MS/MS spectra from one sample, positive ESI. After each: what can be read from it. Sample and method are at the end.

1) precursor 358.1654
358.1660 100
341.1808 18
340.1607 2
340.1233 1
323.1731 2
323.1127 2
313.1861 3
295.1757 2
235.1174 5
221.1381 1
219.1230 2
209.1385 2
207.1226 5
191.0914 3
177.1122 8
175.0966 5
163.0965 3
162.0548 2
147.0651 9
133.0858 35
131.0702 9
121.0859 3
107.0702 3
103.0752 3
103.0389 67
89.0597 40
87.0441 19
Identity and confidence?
Formula candidates: C20H24NO5+ 0.56. If C20H24NO5+: assigned ions: 191.0914 C8H15O5+, 175.0966 C8H15O4+, 163.0965 C7H15O4+, 147.0651 C6H11O4+, 131.0702 C6H11O3+, 107.0702 C4H11O3+, 103.0752 C5H11O2+, 103.0389 C4H7O3+, 87.0441 C4H7O2+. It comes off at 3.4 min.

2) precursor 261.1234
261.1243 100 C14H17N2O3+ precursor
246.0999 1
244.0993 2
243.1129 36 C14H15N2O2+ (loss of H2O)
243.0760 10
243.0302 2
233.1287 2 C13H17N2O2+ (loss of CO)
233.0933 2
229.0982 1
225.1014 1
225.0658 1
219.1145 2
219.0764 1
217.1316 1
217.0977 3 C12H13N2O2+ (loss of C2H4O)
216.0649 2 C12H10NO3+ (loss of C2H7N)
215.1196 6
215.0852 3
201.1034 2
199.1233 1
199.0872 1
197.1076 1
188.0941 1
187.1109 1
187.0865 1
175.0870 1
173.1077 1
173.0955 1
155.0813 2 C7H11N2O2+ (loss of C7H6O)
151.0747 1
131.0704 2 C6H11O3+ (loss of C8H6N2)
120.0806 1
113.0597 4 C6H9O2+ (loss of C8H8N2O)
95.0491 1
86.0966 1
81.0699 1
Identity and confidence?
Likely formula C14H16N2O3 ([M+H]+, ion C14H17N2O3+). Confidence 0.81. It comes off at 3.3 min.

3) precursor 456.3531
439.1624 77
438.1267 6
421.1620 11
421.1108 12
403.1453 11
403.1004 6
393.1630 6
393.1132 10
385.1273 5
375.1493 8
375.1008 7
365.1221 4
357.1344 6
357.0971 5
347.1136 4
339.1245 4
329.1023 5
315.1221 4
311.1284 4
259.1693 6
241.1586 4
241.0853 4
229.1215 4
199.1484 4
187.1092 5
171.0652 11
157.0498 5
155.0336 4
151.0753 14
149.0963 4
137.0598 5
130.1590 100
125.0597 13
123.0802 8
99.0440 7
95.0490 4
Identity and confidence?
Low-mass fragments fit 171.0652 C8H11O4+, 157.0498 C7H9O4+, 151.0753 C9H11O2+, 130.1590 C8H20N+, 125.0597 C7H9O2+, 123.0802 C8H11O+, 99.0440 C5H7O2+. It comes off at 3.3 min.

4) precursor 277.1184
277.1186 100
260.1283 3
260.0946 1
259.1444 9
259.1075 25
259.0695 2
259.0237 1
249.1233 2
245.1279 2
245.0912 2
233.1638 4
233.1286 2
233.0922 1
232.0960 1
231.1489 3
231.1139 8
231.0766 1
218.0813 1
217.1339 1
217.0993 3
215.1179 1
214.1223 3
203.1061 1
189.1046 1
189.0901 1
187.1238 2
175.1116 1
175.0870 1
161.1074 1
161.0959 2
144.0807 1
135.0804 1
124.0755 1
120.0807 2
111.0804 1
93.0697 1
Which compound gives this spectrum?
The ion is C14H17N2O4+. It comes off at 3.5 min.

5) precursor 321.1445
321.1455 100 C16H21N2O5+ precursor
304.1224 2
303.1706 7
303.1344 23 C16H19N2O4+ (loss of H2O)
303.0966 13
289.1178 6 C15H17N2O4+ (loss of CH4O)
285.1208 3
285.0849 2
277.1921 2
277.1558 4
276.1699 3
276.1265 2
275.1395 5 C15H19N2O3+ (loss of CH2O2)
275.1022 2 C14H15N2O4+ (loss of C2H6O)
261.1223 4 C14H17N2O3+ (loss of C2H4O2)
259.1804 10
259.1446 6 C15H19N2O2+ (loss of CH2O3)
259.1079 2 C14H15N2O3+ (loss of C2H6O2)
257.1206 2
257.0907 2
245.1285 6 C14H17N2O2+ (loss of C2H4O3)
243.1112 2
241.1355 2
231.1123 2 C13H15N2O2+ (loss of C3H6O3)
227.1188 2
215.1068 2 C14H15O2+ (loss of C2H6N2O3)
202.1072 1 C9H16NO4+ (loss of C7H5NO)
187.1105 2
178.0856 2 C10H12NO2+ (loss of C6H9NO3)
177.1021 2 C10H13N2O+ (loss of C6H8O4)
173.0955 2 C12H13O+ (loss of C4H8N2O4)
159.0802 2 C11H11O+ (loss of C5H10N2O4)
145.1009 2 C11H13+ (loss of C5H8N2O5)
139.0857 2 C7H11N2O+ (loss of C9H10O4)
124.0755 2 C7H10NO+ (loss of C9H11NO4)
109.0648 2 C7H9O+
Identity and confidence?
Likely formula C16H20N2O5 ([M+H]+, ion C16H21N2O5+). Confidence 0.75. It comes off at 3.4 min.

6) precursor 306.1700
306.1712 100 C17H24NO4+ precursor
289.1540 1
289.1190 1
288.1598 17 C17H22NO3+ (loss of H2O)
288.1250 8
288.0908 2
271.1149 1
270.1487 1
270.1118 1
262.2173 1
262.1474 1
261.1235 1
260.1648 1 C16H22NO2+ (loss of CH2O2)
260.1254 1
260.0937 1
246.1479 1 C15H20NO2+ (loss of C2H4O2)
246.1107 1
246.0767 1
244.1346 1
242.1172 1 C15H16NO2+ (loss of C2H8O2)
234.1125 1
232.1316 1
228.1021 1
218.1171 2 C13H16NO2+ (loss of C4H8O2)
218.0818 1
206.0804 1 C11H12NO3+ (loss of C6H12O)
204.1023 1 C12H14NO2+ (loss of C5H10O2)
202.0862 1
200.1069 1
174.0547 1 C10H8NO2+ (loss of C7H16O2)
138.0549 1 C7H8NO2+ (loss of C10H16O2)
124.0390 1
123.0804 1 C8H11O+ (loss of C9H13NO3)
99.0440 1 C5H7O2+
96.0807 1 C6H10N+
95.0490 1
What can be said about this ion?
Likely formula C17H23NO4 ([M+H]+, ion C17H24NO4+). Confidence 0.85. It comes off at 3.4 min.

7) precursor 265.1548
265.1547 100 C14H21N2O3+ precursor
248.1271 3 C14H18NO3+ (loss of NH3)
247.1443 41 C14H19N2O2+ (loss of H2O)
247.1082 3
247.0716 1
233.0931 1
229.1368 2
223.1102 1
221.1653 1
219.1502 12
219.1140 1
205.0989 4
203.1546 1
203.1185 1
201.0910 1
191.0819 1
177.1031 1
177.0870 1
177.0545 26 C10H9O3+ feruloyl acylium
173.0951 1
163.0749 1
159.1169 1
159.0804 1
145.1013 1
145.0284 4 C9H5O2+ (loss of C5H16N2O)
136.0755 1
132.0804 1
120.0806 1
107.0855 1
93.0699 1
89.1074 1
86.0964 1
Identity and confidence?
Likely Feruloylputrescine, COc1cc(C=CC(=O)NCCCCN)ccc1O (C14H20N2O3, [M+H]+). Confidence 0.75. It comes off at 3.4 min.
Ranked candidates for C14H20N2O3 [M+H]+: Feruloylputrescine, COc1cc(C=CC(=O)NCCCCN)ccc1O 75%; other 25%

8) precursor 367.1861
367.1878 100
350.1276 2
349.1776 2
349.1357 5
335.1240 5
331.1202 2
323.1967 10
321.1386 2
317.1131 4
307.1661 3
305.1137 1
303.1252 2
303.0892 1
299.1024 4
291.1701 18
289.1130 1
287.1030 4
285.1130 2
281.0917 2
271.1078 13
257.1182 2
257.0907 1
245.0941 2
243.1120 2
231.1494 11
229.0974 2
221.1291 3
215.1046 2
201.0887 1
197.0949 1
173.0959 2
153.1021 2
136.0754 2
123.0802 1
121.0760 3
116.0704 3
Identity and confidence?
Losses from the precursor: CO2 to 323.1967, C6H10O4 to 221.1291. Formula candidates: C18H27N2O6+ 0.76. Top candidate: [M+H]+ of C18H26N2O6. If C18H27N2O6+: peaks explained: 323.1967 C17H27N2O4+, 305.1137 C15H17N2O5+, 291.1701 C16H23N2O3+, 287.1030 C15H15N2O4+, 271.1078 C15H15N2O3+, 231.1494 C14H19N2O+, 221.1291 C12H17N2O2+, 173.0959 C12H13O+, 153.1021 C8H13N2O+, 136.0754 C8H10NO+, 123.0802 C8H11O+, 121.0760 C7H9N2+, 116.0704 C5H10NO2+. It comes off at 3.4 min.

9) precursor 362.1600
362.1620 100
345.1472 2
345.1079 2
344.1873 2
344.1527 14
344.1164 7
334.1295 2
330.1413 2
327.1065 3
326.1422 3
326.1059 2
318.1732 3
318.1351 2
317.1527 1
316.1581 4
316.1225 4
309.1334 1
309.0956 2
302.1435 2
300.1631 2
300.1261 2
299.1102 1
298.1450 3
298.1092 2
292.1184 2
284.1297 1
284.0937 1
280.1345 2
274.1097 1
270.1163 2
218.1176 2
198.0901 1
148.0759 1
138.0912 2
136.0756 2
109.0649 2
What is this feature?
Losses from the precursor: C2H4 to 334.1295. Low-mass fragments fit 138.0912 C8H12NO+, 136.0756 C8H10NO+, 109.0649 C7H9O+. It comes off at 3.5 min.

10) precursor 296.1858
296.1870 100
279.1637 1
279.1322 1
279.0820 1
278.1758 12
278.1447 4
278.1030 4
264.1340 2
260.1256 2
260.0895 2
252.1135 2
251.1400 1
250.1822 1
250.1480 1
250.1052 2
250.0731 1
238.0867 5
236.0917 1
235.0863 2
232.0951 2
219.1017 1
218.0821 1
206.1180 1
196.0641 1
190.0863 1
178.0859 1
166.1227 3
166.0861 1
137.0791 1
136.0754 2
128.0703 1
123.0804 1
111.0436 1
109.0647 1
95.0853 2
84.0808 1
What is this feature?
Tentative composition C16H26NO4+. It comes off at 3.5 min.

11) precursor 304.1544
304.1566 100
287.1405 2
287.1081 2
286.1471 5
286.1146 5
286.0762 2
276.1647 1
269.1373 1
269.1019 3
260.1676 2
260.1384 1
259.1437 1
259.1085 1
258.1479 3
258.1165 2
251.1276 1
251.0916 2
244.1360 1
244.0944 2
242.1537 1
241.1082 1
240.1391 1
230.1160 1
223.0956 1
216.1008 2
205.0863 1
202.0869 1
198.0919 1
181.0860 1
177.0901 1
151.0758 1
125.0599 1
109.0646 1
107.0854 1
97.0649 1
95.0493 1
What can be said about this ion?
Losses from the precursor: CH2O2 to 258.1479, CH2O2 + H2O to 240.1391. Low-mass fragments fit 151.0758 C9H11O2+, 125.0599 C7H9O2+, 109.0646 C7H9O+, 107.0854 C8H11+, 97.0649 C6H9O+, 95.0493 C6H7O+. It comes off at 3.4 min.

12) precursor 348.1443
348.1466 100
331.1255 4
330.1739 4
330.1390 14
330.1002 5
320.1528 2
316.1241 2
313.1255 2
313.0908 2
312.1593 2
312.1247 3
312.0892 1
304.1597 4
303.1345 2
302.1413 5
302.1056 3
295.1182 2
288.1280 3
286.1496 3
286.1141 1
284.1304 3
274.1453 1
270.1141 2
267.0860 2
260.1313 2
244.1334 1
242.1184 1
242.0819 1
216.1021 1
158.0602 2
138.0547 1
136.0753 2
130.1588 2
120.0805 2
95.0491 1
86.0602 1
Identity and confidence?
Losses from the precursor: C5H8O4 to 216.1021. Low-mass fragments fit 138.0547 C7H8NO2+, 136.0753 C8H10NO+, 130.1588 C8H20N+, 120.0805 C8H10N+, 95.0491 C6H7O+, 86.0602 C4H8NO+. Often a marker: 136.0753 (tyrosine immonium); isomers are possible. It comes off at 3.3 min.

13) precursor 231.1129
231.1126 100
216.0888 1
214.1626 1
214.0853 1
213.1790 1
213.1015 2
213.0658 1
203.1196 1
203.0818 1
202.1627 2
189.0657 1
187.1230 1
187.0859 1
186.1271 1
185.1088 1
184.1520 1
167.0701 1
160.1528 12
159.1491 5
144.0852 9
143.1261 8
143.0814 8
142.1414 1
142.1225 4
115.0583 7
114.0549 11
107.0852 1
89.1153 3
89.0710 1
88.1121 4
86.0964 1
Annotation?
Tentative composition C13H15N2O2+. Possibly formed in the source. It comes off at 3.2 min.

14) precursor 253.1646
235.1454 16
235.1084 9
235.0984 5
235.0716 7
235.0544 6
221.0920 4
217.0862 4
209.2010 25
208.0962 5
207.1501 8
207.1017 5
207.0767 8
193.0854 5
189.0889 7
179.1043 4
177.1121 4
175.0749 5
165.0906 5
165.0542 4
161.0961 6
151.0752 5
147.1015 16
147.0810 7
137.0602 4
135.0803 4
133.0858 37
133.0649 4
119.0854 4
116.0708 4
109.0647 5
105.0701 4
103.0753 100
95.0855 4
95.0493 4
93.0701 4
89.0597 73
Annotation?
Low-mass fragments fit 147.1015 C7H15O3+, 133.0858 C6H13O3+, 103.0753 C5H11O2+, 89.0597 C4H9O2+. Often a marker: 133.0858 (polyethylene glycol unit), 89.0597 (polyethylene glycol unit); isomers are possible. Formula candidates: C11H25O6+ 0.47. It comes off at 3.3 min.

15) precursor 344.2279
327.2012 34 C14H31O8+ (loss of NH3)
283.1750 3
239.1487 3
221.1382 3
177.1120 18 C8H17O4+ (loss of C6H17NO4)
133.0858 71 C6H13O3+
89.0597 100 C4H9O2+
87.0441 3
Annotation?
Likely heptaethylene glycol, OCCOCCOCCOCCOCCOCCOCCO (C14H30O8, [M+NH4]+). Confidence 0.80. It comes off at 3.3 min.
Ranked candidates for C14H30O8 [M+NH4]+: heptaethylene glycol, OCCOCCOCCOCCOCCOCCOCCO 80%; other 20%

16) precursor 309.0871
309.0869 100 C17H13N2O4+ precursor
292.1199 1
291.1703 5
291.1356 11
291.0744 12
277.1183 3
273.1256 2
273.0673 1
267.1347 1
265.0969 33 C16H13N2O2+ (loss of CO2)
265.0661 1
263.1643 1
263.1379 2
250.0737 6 C15H10N2O2+•
249.1246 2
247.0862 5 C16H11N2O+ (loss of CH2O3)
246.1114 1
245.1341 2
245.0781 1
221.1283 2
221.0426 1
220.0990 3
219.0914 8 C15H11N2+ (loss of C2H2O4)
217.0840 1
204.1017 4
203.1068 1
203.0675 1
189.0892 1
175.1106 1
165.0545 1
161.0960 1
138.0911 2
130.0500 3
121.0647 7
110.0598 1
84.0445 1
What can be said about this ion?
Likely formula C17H12N2O4 ([M+H]+, ion C17H13N2O4+). Confidence 0.81. It comes off at 3.4 min.

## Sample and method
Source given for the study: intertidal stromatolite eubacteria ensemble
Mass spectrometer: Q Exactive
Site: S5
Setting: stromatolite barrage pool
Material: pool water (dissolved organic matter)
Method: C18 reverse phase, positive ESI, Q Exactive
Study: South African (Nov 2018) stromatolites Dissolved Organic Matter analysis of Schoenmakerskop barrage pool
